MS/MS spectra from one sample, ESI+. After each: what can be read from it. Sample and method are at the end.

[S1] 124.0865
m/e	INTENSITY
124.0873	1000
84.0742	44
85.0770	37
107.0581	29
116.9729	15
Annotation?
Best ion formula, uncertain: C6H10N3+. Elutes at 8.1 min.

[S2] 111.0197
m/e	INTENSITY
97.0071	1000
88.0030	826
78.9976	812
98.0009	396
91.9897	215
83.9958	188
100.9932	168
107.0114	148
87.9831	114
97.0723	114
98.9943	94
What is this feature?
Best ion formula, uncertain: C2H8O3P+. This scan alone may not settle the call. Much of the strong signal is not assigned to this ion. Elutes at 8.6 min.

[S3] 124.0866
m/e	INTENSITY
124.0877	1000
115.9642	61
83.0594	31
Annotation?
The ion is C6H10N3+. This scan alone may not settle the call. Elutes at 7.9 min.

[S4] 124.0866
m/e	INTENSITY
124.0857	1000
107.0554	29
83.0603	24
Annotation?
The ion is C6H10N3+. Elutes at 8.0 min.

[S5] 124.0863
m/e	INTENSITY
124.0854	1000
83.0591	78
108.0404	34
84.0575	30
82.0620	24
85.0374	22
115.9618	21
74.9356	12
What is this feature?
Best ion formula, uncertain: C6H10N3+. Elutes at 8.1 min.

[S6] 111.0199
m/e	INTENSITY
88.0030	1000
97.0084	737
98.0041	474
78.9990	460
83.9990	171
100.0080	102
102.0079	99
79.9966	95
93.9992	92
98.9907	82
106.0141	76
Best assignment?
Best ion formula, uncertain: C2H8O3P+. This scan alone may not settle the call. Much of the strong signal is not assigned to this ion. Elutes at 8.7 min.

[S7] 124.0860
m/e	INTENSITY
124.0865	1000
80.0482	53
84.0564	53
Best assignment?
C6H10N3+; most likely C6H9N3 as [M+H]+. No structure assigned. This scan alone may not settle the call. Elutes at 8.0 min.
Structure candidates for C6H9N3 [M+H]+, most likely first: 4-methylpyridine-2,3-diamine, Cc1ccnc(N)c1N: 12%; something else: 88%
Peak assignments: 80.0482 = C5H6N+ (loss of CH4N2); 84.0564 = C3H6N3+ (loss of C3H4); 124.0865 = C6H10N3+ (precursor)

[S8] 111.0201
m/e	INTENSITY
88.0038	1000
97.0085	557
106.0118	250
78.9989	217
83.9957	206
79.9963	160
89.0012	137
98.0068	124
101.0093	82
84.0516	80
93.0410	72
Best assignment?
Best ion formula, uncertain: C2H8O3P+. This scan alone may not settle the call. Much of the strong signal is not assigned to this ion. Elutes at 8.7 min.

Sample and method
Organism listed for the study: Homo sapiens
Acquired on: maXis
Preparation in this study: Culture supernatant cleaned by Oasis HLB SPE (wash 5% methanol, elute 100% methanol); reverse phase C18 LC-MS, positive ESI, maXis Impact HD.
Sample metadata: method: C18 reverse phase, positive ESI, maXis Impact HD; strain: Staphylococcus warneri SK66; medium: brain heart infusion broth; setting: aerobic; extract: SPE, 100% methanol elution; material: culture supernatant
Study: HMP cultures full set
Keywords: bacteria, cultures, gut
